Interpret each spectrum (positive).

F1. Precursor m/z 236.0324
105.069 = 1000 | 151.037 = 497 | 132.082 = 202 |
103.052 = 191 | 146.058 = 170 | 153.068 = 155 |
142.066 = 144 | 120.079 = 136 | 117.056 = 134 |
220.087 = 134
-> No confident formula. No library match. tR 1.6 min.

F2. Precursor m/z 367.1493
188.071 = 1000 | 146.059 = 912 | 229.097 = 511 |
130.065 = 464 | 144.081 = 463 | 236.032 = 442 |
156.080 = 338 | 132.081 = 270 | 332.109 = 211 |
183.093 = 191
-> [M+H]+ of C17H22N2O7; best candidate, uncertain: 1-beta-D-Glucopyranosyl-L-tryptophan, NC(Cc1cn(C2OC(CO)C(O)C(O)C2O)c2ccccc12)C(=O)O. Class: Nucleoside and nucleotide analogues. Estimated probability 0.68. tR 1.6 min.
Structure candidates for C17H22N2O7 [M+H]+, most likely first: 1-beta-D-Glucopyranosyl-L-tryptophan, NC(Cc1cn(C2OC(CO)C(O)C(O)C2O)c2ccccc12)C(=O)O 0.68 | Tryptophan 2-C-mannoside, NC(Cc1c(C2OC(CO)C(O)C(O)C2O)[nH]c2ccccc12)C(=O)O 0.09 | not listed 0.23
Peaks: 130.065 C9H8N+ | 132.081 C9H10N+ | 144.081 C10H10N+ | 146.059 C9H8NO+ | 156.080 C11H10N+ | 183.093 C12H11N2+ (C5H12O7 lost) | 188.071 C11H10NO2+ (C6H13NO5 lost) | 229.097 C13H13N2O2+ (C4H10O5 lost) | 332.109 C17H18NO6+ (H2O + NH3 lost)

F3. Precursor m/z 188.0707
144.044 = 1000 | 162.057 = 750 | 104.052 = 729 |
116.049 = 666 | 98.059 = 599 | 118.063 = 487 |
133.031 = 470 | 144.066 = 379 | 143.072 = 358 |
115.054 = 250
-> Tentative composition C11H10NO2+. Estimated probability 0.82. tR 1.7 min.
Peaks: 115.054 C9H7+ (C2H3NO2 lost) | 116.049 C8H6N+ (C3H4O2 lost) | 118.063 C8H8N+ (C3H2O2 lost) | 144.044 C9H6NO+ (C2H4O lost)

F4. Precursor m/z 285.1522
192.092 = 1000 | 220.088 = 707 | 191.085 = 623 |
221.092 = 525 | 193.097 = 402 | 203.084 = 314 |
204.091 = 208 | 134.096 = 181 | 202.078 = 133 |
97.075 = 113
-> Reads as calcium adduct ion (CaC15H26ONa+). Estimated probability 0.58. tR 2.0 min.

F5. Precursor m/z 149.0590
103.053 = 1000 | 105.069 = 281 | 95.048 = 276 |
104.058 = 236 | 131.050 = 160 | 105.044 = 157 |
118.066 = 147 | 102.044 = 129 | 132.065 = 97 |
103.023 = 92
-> Likely formula C9H8O2 ([M+H]+, ion C9H9O2+). Estimated probability 0.79. tR 3.5 min.
Structure candidates for C9H8O2 [M+H]+, most likely first: Cinnamic acid, O=C(O)C=Cc1ccccc1 0.07 | 3-Isochromanone, O=C1Cc2ccccc2CO1 0.04 | not listed 0.89
Peaks: 95.048 C6H7O+ (C3H2O lost) | 103.053 C8H7+ (CH2O2 lost) | 105.069 C8H9+ (CO2 lost)

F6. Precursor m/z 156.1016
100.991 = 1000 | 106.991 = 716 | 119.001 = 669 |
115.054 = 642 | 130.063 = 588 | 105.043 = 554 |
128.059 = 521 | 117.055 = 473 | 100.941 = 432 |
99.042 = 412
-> Tentative composition C8H14NO2+. This scan alone may not settle the call. Much of the strong signal is not assigned to this ion. tR 3.7 min.

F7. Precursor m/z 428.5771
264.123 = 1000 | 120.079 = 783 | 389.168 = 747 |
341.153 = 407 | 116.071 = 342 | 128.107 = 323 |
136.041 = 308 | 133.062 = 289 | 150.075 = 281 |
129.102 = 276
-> Low-mass fragments fit 116.071 C5H10NO2+. No confident formula. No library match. tR 4.0 min.

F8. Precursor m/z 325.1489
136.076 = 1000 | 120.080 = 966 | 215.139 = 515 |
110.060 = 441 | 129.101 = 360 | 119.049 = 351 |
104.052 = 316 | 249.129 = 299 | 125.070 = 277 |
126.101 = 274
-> Formula candidates: C14H21N4O5+ (91% of fragment height). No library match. tR 4.1 min.

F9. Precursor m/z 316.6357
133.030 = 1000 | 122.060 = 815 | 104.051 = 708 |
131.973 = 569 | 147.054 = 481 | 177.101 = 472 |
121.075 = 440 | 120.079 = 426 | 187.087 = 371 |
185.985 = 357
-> No confident formula. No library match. tR 4.1 min.

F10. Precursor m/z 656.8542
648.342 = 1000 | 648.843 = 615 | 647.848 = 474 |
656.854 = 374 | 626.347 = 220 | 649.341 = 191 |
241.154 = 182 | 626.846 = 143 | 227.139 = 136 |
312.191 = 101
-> Precursor loses CH2O to 626.846. No confident formula. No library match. tR 4.2 min.

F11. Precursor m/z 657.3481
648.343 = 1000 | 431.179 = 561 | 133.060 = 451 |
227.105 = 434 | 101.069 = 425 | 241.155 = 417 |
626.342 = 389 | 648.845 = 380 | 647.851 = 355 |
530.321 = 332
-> Low-mass fragments fit 101.069 C4H9N2O+. No confident formula. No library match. tR 4.3 min.

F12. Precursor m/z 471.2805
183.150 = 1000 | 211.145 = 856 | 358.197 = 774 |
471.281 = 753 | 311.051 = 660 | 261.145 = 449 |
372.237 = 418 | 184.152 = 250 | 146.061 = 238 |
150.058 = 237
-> Likely formula C22H38N4O7 ([M+H]+, ion C22H39N4O7+). Estimated probability 0.94. tR 4.4 min.
Peaks: 372.237 C19H34NO6+ (C3H5N3O lost) | 471.281 C22H39N4O7+ precursor

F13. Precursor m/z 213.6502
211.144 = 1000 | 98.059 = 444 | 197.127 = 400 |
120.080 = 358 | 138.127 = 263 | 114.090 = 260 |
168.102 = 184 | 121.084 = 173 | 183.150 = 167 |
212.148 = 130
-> No confident formula. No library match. tR 4.5 min.

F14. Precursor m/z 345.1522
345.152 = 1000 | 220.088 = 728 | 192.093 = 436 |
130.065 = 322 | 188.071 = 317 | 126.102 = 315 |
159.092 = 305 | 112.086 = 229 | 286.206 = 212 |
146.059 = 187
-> Formula candidates: C17H21N4O4+ (83% of fragment height). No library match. tR 4.6 min.

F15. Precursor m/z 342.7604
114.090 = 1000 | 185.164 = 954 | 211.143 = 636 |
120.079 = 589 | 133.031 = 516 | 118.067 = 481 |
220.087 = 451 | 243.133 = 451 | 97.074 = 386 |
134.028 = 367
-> No confident formula. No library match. tR 4.9 min.

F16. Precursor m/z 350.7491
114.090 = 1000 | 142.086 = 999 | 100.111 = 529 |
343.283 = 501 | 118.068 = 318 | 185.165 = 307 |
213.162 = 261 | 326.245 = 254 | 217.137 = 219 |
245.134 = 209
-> Low-mass fragments fit 100.111 C6H14N+. No confident formula. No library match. tR 5.1 min.

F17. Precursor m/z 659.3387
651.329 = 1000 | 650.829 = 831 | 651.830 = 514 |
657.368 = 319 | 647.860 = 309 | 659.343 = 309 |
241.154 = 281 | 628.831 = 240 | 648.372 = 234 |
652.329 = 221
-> Tentative composition C32H47N6O9+. This scan alone may not settle the call. Much of the strong signal is not assigned to this ion. tR 5.3 min.

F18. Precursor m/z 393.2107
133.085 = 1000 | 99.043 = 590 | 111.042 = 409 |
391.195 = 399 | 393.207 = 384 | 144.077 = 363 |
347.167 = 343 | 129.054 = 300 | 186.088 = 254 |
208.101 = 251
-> Precursor loses C2H6O to 347.167. Formula candidates: C19H29N4O5+ (95% of fragment height). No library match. tR 5.4 min.

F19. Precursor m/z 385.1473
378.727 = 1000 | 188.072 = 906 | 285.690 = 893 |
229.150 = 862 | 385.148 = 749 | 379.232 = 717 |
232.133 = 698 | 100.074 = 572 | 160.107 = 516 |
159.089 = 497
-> No confident formula. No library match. tR 5.8 min.

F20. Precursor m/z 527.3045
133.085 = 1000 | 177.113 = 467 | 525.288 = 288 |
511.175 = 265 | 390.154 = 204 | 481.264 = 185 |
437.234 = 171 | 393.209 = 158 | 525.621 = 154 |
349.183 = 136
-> Precursor loses C2H6O to 481.264. Formula candidates: C24H47O12+ (62% of fragment height). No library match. tR 6.1 min.

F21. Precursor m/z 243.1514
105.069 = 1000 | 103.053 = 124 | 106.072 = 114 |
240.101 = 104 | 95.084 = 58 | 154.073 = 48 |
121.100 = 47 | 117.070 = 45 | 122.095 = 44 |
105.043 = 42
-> Formula candidates: C12H23N2OS+ (73% of fragment height). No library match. tR 7.0 min.

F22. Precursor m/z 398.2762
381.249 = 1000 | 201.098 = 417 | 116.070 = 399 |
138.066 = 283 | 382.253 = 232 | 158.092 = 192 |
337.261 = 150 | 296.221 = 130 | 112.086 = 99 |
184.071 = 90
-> Precursor loses NH3 to 381.249. Low-mass fragments fit 116.070 C5H10NO2+. Formula candidates: C22H37N3NaO2+ (100% of fragment height). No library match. tR 7.5 min.

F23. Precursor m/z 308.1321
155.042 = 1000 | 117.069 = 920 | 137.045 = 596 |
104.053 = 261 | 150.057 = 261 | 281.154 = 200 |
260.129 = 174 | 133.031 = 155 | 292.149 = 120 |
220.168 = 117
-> Tentative composition C16H22NO3S+. This scan alone may not settle the call. Estimated probability 0.74. tR 7.5 min.
Structure candidates for C16H21NO3S [M+H]+, most likely first: CSCCC(NC(=O)CCC=Cc1ccccc1)C(=O)O (in silico) 0.12 | not listed 0.88
Peaks: 104.053 C4H10NS+ | 117.069 C9H9+ (C7H13NO3S lost) | 133.031 C5H9O2S+ (C11H13NO lost) | 150.057 C5H12NO2S+ (C11H10O lost) | 220.168 C14H22NO+ (C2O2S lost)

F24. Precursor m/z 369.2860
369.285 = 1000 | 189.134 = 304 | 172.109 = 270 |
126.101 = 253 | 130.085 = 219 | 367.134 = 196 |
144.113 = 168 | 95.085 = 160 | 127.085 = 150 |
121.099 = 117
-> Likely formula C19H36N4O3 ([M+H]+, ion C19H37N4O3+). This scan alone may not settle the call. Estimated probability 0.72. tR 7.7 min.
Peaks: 95.085 C7H11+ | 121.099 C9H13+ | 126.101 C6H12N3+ | 127.085 C6H11N2O+ | 130.085 C6H12NO2+ | 144.113 C6H14N3O+ | 189.134 C7H17N4O2+ (C12H20O lost) | 369.285 C19H37N4O3+ precursor

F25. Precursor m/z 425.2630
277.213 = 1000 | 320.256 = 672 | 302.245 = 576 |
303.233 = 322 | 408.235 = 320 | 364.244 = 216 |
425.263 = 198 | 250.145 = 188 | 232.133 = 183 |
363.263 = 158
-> Precursor loses NH3 to 408.235. Formula candidates: C22H37N2O6+ (94% of fragment height). Under C22H37N2O6+: assigned ions: 408.235 C22H34NO6+, 364.244 C21H34NO4+, 363.263 C21H35N2O3+, 320.256 C20H34NO2+, 303.233 C20H31O2+, 302.245 C20H32NO+, 250.145 C14H20NO3+, 232.133 C14H18NO2+. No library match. tR 7.8 min.

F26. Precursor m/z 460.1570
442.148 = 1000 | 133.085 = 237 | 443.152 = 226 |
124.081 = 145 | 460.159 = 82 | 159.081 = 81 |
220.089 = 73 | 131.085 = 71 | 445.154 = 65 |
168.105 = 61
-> Precursor loses H2O to 442.148. No confident formula. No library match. tR 7.8 min.

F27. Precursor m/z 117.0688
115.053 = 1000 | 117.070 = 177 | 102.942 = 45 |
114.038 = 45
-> Composition C9H9+; not identified further. tR 8.4 min.

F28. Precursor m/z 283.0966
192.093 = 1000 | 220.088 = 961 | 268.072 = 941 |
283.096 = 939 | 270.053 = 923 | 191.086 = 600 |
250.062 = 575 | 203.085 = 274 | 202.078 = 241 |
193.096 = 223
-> Formula candidates: C17H15O4+ (84% of fragment height). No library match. tR 8.6 min.

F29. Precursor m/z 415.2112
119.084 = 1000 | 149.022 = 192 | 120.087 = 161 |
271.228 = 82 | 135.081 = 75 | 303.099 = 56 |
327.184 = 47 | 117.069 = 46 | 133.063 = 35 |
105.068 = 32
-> Likely formula C24H30O6 ([M+H]+, ion C24H31O6+). Estimated probability 0.79. tR 8.7 min.
Structure candidates for C24H30O6 [M+H]+, most likely first: Dimethyldibenzylidene sorbitol, Cc1ccc(C2OC3COC(c4ccc(C)c(C)c4)OC3C(C(O)CO)O2)cc1C 0.07 | CCc1ccc(C2OC3COC(c4ccc(CC)cc4)OC3C(C(O)CO)O2)cc1 0.05 | not listed 0.88
Peaks: 117.069 C9H9+ | 119.084 C9H11+ | 135.081 C9H11O+ | 149.022 C8H5O3+

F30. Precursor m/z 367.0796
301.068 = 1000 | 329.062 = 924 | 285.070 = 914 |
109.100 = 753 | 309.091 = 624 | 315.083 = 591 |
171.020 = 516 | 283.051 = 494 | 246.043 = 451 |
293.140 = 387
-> Tentative composition C18H16NaO7+. Another ion of the same compound would help confirm this. tR 8.9 min.

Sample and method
Sample origin: Photorhabdus or Xenorhabdus
Instrument: impact
Preparation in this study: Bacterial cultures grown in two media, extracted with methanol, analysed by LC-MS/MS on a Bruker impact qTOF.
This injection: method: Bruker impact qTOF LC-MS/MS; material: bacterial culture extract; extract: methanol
Dataset: PhotoXeno Thai screen
MassIVE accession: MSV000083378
